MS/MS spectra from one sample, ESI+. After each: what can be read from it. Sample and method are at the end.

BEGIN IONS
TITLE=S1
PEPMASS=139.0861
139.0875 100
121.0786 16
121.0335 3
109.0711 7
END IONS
Ion formula C7H11N2O+; adduct and structure open. A better scan would help confirm this. tR 6.6 min.

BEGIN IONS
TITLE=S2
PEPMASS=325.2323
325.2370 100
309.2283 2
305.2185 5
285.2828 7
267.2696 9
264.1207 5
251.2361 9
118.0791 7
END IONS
Ion formula C17H34NaO4+; adduct and structure open. This ion alone may not settle the call. tR 6.5 min.

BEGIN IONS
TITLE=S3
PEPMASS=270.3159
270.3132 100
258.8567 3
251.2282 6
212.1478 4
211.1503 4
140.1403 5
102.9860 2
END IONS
Ion formula probably C18H40N+. A better scan would help confirm this. tR 6.7 min.

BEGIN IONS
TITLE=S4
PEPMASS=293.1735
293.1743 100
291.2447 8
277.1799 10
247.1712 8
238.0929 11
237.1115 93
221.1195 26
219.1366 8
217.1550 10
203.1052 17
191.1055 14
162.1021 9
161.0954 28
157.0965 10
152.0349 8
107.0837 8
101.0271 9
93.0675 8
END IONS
Ion formula probably C17H25O4+. Confidence 0.80. tR 6.1 min.
Fragment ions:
m/z 107.0837 C8H11+
m/z 161.0954 C11H13O+
m/z 191.1055 C12H15O2+
m/z 203.1052 C13H15O2+ loss of C4H10O2
m/z 219.1366 C14H19O2+ loss of C3H6O2
m/z 221.1195 C13H17O3+ loss of C4H8O
m/z 237.1115 C13H17O4+ loss of C4H8
m/z 247.1712 C16H23O2+ loss of CH2O2
m/z 293.1743 C17H25O4+ precursor

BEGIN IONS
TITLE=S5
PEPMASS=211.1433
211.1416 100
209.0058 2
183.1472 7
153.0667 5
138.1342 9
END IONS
Ion formula probably C11H19N2O2+. Confidence 0.54. tR 6.7 min.
Fragment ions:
m/z 153.0667 C7H9N2O2+ loss of C4H10
m/z 183.1472 C10H19N2O+ loss of CO
m/z 211.1416 C11H19N2O2+ precursor
Ranked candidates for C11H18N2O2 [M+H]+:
Cyclo(proline-leucine), CC(C)CC1NC(=O)C2CCCN2C1=O 0.30
not listed 0.70

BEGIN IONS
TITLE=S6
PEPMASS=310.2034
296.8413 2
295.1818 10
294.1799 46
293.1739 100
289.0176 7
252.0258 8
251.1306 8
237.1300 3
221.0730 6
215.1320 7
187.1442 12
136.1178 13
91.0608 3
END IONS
Formula candidates: C17H28NO4+ (score 0.19, explains 46%). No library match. tR 6.1 min.

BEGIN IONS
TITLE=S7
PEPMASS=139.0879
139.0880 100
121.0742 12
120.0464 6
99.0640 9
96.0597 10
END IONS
Ion formula probably C7H11N2O+. A better scan would help confirm this. tR 6.6 min.

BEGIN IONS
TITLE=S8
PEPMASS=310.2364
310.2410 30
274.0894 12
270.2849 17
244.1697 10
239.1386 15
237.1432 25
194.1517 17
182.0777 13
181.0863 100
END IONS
Ion formula probably C18H32NO3+. Confidence 0.51. tR 6.4 min.
Fragment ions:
m/z 181.0863 C10H13O3+
m/z 194.1517 C12H20NO+
m/z 244.1697 C16H22NO+ loss of C2H10O2

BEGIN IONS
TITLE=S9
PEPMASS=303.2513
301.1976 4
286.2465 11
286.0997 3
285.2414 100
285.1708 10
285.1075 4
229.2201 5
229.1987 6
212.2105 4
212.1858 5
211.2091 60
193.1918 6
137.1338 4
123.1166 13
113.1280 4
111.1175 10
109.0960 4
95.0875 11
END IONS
A weak lead: MG 14:0, C17H34O4, [M+H]+. A better scan would help confirm this. Confidence 0.55. tR 6.5 min.
Fragment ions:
m/z 111.1175 C8H15+
m/z 123.1166 C9H15+
m/z 137.1338 C10H17+
m/z 285.2414 C17H33O3+ loss of H2O

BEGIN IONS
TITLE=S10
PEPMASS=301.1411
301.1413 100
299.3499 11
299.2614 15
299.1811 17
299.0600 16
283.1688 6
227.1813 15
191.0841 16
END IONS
Ion formula probably C16H22NaO4+. A better scan would help confirm this. tR 6.3 min.

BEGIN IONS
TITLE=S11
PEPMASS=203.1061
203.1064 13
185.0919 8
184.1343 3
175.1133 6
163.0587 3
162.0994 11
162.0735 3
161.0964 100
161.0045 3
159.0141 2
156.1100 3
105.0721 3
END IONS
Tentatively CC(=O)c1ccc2c(c1)C=CC(C)(C)O2 or a related isomer (C13H14O2, [M+H]+). A better scan would help confirm this. Confidence 0.57. tR 6.1 min.
Fragment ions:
m/z 161.0964 C11H13O+ loss of C2H2O
m/z 175.1133 C12H15O+ loss of CO
m/z 203.1064 C13H15O2+ precursor
Ranked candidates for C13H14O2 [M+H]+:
CC(=O)c1ccc2c(c1)C=CC(C)(C)O2 0.40
octadecanoyl-[ACP], C=C(C)C1Cc2cc(C(C)=O)ccc2O1 0.08
not listed 0.52

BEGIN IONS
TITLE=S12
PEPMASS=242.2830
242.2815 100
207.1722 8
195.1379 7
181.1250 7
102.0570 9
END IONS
Ion formula C16H36N+; adduct and structure open. tR 6.0 min.

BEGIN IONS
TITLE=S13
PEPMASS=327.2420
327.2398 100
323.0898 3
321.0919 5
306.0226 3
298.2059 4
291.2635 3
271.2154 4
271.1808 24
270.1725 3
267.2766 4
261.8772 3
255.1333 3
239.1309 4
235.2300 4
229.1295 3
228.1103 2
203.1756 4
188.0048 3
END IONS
Likely formula C21H30N2O ([M+H]+, ion C21H31N2O+). A better scan would help confirm this. Confidence 0.81. tR 6.2 min.
Fragment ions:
m/z 271.1808 C17H23N2O+ loss of C4H8
m/z 271.2154 C18H27N2+ loss of C3H4O
m/z 327.2398 C21H31N2O+ precursor

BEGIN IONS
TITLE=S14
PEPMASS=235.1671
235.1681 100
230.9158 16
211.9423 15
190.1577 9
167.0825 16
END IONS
Ion formula probably C15H23O2+. A better scan would help confirm this. tR 5.9 min.

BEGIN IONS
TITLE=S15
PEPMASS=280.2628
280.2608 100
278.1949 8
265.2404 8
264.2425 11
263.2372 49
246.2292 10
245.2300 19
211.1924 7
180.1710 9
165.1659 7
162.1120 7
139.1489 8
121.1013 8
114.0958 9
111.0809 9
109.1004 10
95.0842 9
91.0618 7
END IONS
Ion formula probably C18H34NO+. tR 6.8 min.

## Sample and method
Species: Staphylococcus haemolyticus
Acquired on: maXis
Sample metadata: setting: healthy human skin isolate; extract: methanol; medium: Tryptic Soy Broth; material: bacterial culture supernatant extract
Title: Staphylococcus healthy skin isolates
Repository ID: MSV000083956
